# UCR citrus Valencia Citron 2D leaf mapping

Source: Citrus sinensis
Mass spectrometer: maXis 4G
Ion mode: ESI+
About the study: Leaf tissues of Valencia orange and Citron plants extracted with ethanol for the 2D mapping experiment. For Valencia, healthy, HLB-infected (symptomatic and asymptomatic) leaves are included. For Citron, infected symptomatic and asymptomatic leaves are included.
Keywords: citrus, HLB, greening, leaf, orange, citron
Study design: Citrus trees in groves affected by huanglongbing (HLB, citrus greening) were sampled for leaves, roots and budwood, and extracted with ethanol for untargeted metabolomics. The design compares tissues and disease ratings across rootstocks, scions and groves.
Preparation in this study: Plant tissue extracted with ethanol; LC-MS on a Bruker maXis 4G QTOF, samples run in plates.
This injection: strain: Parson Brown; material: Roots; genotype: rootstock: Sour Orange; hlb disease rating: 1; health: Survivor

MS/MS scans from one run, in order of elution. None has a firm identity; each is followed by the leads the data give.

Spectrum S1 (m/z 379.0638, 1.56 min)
**70-100%** 379.062 [C15H16NaO10+ (precursor)]
**30-70%** 147.045 [C9H7O2+]
**10-30%** 233.026 [C6H10NaO8+]
**0-10%** 105.032; 119.049 [C8H7O+]; 139.096; 169.025 [C9H6NaO2+]; 173.014; 193.090; 232.985; 234.036; 347.030; 362.251; 377.033
-> Best ion formula, uncertain: C15H16NaO10+. (p = 0.60).
Structure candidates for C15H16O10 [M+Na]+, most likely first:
  Coumaroyl + C6H9O8, O=C(C=Cc1ccc(O)cc1)OC(C(=O)O)C(O)C(O)C(O)C(=O)O 0.20
  something else 0.80

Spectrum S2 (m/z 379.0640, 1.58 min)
**70-100%** 379.065 [C15H16NaO10+ (precursor)]
**30-70%** 147.044 [C9H7O2+]; 233.026 [C6H10NaO8+]
**0-10%** 169.015; 176.020; 181.087 [C10H13O3+]; 201.079; 215.020 [C8H7O7+]; 234.038; 308.785; 340.089; 349.228; 359.232; 365.010
-> Best ion formula, uncertain: C15H16NaO10+. (p = 0.58).
Structure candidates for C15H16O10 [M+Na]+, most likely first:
  Coumaroyl + C6H9O8, O=C(C=Cc1ccc(O)cc1)OC(C(=O)O)C(O)C(O)C(O)C(=O)O 0.31
  something else 0.69

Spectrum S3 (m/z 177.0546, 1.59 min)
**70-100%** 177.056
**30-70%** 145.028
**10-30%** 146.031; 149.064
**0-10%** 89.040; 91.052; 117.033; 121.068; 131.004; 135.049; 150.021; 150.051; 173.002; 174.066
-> Likely formula C10H8O3 ([M+H]+, ion C10H9O3+).

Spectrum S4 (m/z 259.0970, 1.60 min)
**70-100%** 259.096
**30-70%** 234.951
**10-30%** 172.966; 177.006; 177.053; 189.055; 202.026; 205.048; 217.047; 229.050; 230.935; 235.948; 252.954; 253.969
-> Best ion formula, uncertain: C15H15O4+.

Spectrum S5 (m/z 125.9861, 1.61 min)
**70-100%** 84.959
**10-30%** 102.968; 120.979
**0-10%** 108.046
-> Probably not a sample metabolite as such: calcium adduct ion, CaC3H4NO2+. (p = 0.65)

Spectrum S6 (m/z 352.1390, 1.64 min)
**70-100%** 352.141 [C17H22NO7+ (precursor)]
**30-70%** 190.087 [C11H12NO2+]
**0-10%** 93.041; 121.058; 144.079 [C10H10N+]; 147.033; 189.056 [C11H9O3+]; 191.091; 192.070; 293.109; 305.011; 314.861; 328.061; 350.086
-> Likely formula C17H21NO7 ([M+H]+, ion C17H22NO7+). A better scan would help confirm this. (p = 0.89).
Structure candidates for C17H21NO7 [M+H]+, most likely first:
  Cn1c(=O)cc(COC2OC(CO)C(O)C(O)C2O)c2ccccc21 (in silico) 0.07
  Cn1c(COC2OC(CO)C(O)C(O)C2O)cc(=O)c2ccccc21 (in silico) 0.06
  something else 0.87

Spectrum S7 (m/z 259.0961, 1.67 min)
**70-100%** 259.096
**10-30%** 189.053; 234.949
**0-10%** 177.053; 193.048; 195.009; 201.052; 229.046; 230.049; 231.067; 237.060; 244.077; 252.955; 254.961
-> The ion is C15H15O4+. A better scan would help confirm this.

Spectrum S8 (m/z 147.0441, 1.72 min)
**70-100%** 147.044 [C9H7O2+ (precursor)]
**10-30%** 119.050 [C8H7O+]
**0-10%** 88.950; 88.980; 91.053 [C7H7+]; 92.059; 106.984; 120.049; 124.007; 128.065; 129.052; 130.007; 134.962; 141.998
-> Best ion formula, uncertain: C9H7O2+. Possibly formed in the source. (p = 0.87)

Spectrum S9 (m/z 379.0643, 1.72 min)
**70-100%** 379.062 [C15H16NaO10+ (precursor)]
**10-30%** 147.043; 233.026 [C6H10NaO8+]
**0-10%** 105.032 [C5H6NaO+]; 148.044; 163.042; 169.024; 175.037 [C8H8NaO3+]; 215.026; 218.117; 234.026; 258.073; 359.081; 377.085
-> Tentatively Coumaroyl + C6H9O8, O=C(C=Cc1ccc(O)cc1)OC(C(=O)O)C(O)C(O)C(O)C(=O)O or a related isomer (C15H16O10, [M+Na]+). A better scan would help confirm this. (p = 0.54).
Structure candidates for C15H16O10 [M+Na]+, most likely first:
  Coumaroyl + C6H9O8, O=C(C=Cc1ccc(O)cc1)OC(C(=O)O)C(O)C(O)C(O)C(=O)O 0.22
  something else 0.78

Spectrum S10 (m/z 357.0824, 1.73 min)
**70-100%** 147.044 [C9H7O2+]; 193.051 [C10H9O4+]
**10-30%** 119.049 [C8H7O+]; 355.102
**0-10%** 148.046; 149.051; 165.057; 194.054; 195.057; 311.107
-> Best ion formula, uncertain: C15H17O10+. (p = 0.61)

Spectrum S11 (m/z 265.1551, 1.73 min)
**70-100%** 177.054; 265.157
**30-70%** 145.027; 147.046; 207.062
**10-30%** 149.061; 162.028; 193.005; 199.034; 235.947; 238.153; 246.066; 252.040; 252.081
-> Tentatively Feruloylputrescine, COc1cc(C=CC(=O)NCCCCN)ccc1O or a related isomer (C14H20N2O3, [M+H]+). Some main peaks are unassigned, so the spectrum may be mixed.

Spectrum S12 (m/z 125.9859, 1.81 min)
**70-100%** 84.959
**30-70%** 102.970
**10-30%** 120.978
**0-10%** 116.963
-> Probably not a sample metabolite as such: calcium adduct ion, CaC3H4NO2+. (p = 0.65)

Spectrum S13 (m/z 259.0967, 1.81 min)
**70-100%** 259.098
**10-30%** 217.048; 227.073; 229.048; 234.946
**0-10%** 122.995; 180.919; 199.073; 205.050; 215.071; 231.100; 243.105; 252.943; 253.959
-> Best ion formula, uncertain: C15H15O4+.

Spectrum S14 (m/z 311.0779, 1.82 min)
**70-100%** 91.054 [C7H7+]
**10-30%** 91.037; 119.049 [C8H7O+]; 129.020; 169.048; 279.065; 311.075 [C14H15O8+ (precursor)]
**0-10%** 87.046; 201.011; 237.977; 264.061; 273.108; 294.886; 294.920
-> Best ion formula, uncertain: C14H15O8+. A better scan would help confirm this. (p = 0.69)

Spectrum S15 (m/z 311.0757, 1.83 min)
**70-100%** 91.054 [C7H7+]
**10-30%** 92.056; 133.049 [C5H9O4+]; 309.124; 311.072
**0-10%** 176.986; 177.058; 193.031; 205.034 [C7H9O7+]; 263.134; 266.966; 267.126; 271.990; 290.144
-> Likely formula C14H14O8 ([M+H]+, ion C14H15O8+). A better scan would help confirm this. (p = 0.71)

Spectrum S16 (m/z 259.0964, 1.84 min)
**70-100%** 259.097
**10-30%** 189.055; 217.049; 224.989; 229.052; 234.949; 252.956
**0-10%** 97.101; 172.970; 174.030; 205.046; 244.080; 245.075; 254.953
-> The ion is C15H15O4+.

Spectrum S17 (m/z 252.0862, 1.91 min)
**70-100%** 134.044 [C4H8NO4+]
**10-30%** 88.038; 91.055 [C7H7+]; 234.074 [C12H12NO4+]; 234.949; 252.088 [C12H14NO5+ (precursor)]
**0-10%** 115.962; 116.033 [C4H6NO3+]; 116.982 [C3HO5+]; 134.018; 150.990; 177.056; 231.067; 234.125
-> Best ion formula, uncertain: C12H14NO5+. A better scan would help confirm this. (p = 0.90)

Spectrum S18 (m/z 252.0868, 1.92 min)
**70-100%** 134.044 [C4H8NO4+ (*NC(CC(=O)O)C(=O)O)]; 252.087 [C12H14NO5+ (precursor)]
**30-70%** 88.038; 91.054 [C7H7+ benzyl/tropylium]; 234.076 [C12H12NO4+]
**10-30%** 234.950; 235.083
**0-10%** 92.056; 116.031; 136.077 [C8H10NO+ (*NC(=O)Cc1ccccc1)]; 164.022; 169.044; 212.968; 240.937
-> Likely Phenylacetylaspartic acid, O=C(O)CC(NC(=O)Cc1ccccc1)C(=O)O (C12H13NO5, [M+H]+). Likely class: Carboxylic acids and derivatives. (p = 0.87).
Structure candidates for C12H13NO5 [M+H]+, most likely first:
  Phenylacetylaspartic acid, O=C(O)CC(NC(=O)Cc1ccccc1)C(=O)O 0.87
  something else 0.13

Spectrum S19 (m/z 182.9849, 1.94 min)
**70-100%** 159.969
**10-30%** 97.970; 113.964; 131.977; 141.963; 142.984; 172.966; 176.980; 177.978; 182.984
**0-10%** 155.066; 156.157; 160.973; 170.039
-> Likely inorganic or metal-containing ion. A better scan would help confirm this. (p = 0.78)

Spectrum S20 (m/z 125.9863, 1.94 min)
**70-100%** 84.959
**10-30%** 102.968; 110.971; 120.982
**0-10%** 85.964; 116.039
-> Probably not a sample metabolite as such: calcium adduct ion, CaC3H4NO2+. (p = 0.65)

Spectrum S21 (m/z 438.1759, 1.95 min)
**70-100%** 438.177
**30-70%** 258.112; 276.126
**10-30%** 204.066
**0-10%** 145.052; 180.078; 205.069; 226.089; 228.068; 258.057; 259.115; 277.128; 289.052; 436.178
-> The ion is C21H28NO9+. A better scan would help confirm this.

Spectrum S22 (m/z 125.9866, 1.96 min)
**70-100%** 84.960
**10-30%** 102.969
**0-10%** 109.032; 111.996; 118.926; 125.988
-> Probably not a sample metabolite as such: calcium adduct ion, CaC3H4NO2+. (p = 0.85)

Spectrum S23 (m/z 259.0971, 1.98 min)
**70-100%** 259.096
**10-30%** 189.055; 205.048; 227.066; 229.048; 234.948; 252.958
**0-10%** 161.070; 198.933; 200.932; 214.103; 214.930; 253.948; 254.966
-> Best ion formula, uncertain: C15H15O4+.

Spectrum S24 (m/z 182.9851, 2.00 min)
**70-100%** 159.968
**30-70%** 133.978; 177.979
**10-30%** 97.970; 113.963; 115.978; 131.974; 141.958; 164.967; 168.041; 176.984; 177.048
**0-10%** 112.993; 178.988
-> Likely inorganic or metal-containing ion. (p = 0.80)

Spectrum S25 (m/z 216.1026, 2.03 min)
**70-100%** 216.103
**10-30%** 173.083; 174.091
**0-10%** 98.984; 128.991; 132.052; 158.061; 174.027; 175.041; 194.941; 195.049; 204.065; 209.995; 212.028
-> Best ion formula, uncertain: C13H14NO2+.

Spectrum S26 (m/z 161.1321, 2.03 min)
**70-100%** 161.132 [C12H17+ (precursor)]
**10-30%** 105.069 [C8H9+]; 119.085 [C9H11+]
**0-10%** 79.043; 81.069 [C6H9+]; 93.072; 94.125; 95.089; 97.969; 113.969; 133.106
-> The ion is C12H17+. A better scan would help confirm this. (p = 0.97).
Structure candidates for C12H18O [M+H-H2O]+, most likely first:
  1-ethenyl-2-methyl-5-prop-1-en-2-ylcyclohex-2-en-1-ol, C=CC1(O)CC(C(=C)C)CC=C1C 0.12
  CC1(C)C2CC=C(C3(O)CC3)C1C2 0.06
  3-(6,6-dimethyl-2-bicyclo[3.1.1]hept-2-enyl)prop-2-en-1-ol, CC1(C)C2CC=C(C=CCO)C1C2 0.03
  4,7-dimethyl-2,3,4,4a,5,6-hexahydronaphthalen-2-ol, CC1=CC2=CC(O)CC(C)C2CC1 0.03
  something else 0.76

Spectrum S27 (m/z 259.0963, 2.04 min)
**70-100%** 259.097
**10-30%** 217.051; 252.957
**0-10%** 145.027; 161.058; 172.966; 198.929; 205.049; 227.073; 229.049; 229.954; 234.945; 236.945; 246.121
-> Best ion formula, uncertain: C15H15O4+.

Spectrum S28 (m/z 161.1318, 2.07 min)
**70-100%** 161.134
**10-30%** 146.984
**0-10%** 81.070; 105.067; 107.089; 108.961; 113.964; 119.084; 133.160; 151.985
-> Best ion formula, uncertain: C12H17+.

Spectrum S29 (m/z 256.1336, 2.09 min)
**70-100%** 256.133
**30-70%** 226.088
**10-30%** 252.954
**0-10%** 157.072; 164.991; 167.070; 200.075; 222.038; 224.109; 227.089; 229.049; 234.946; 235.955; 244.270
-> Best ion formula, uncertain: C16H18NO2+.
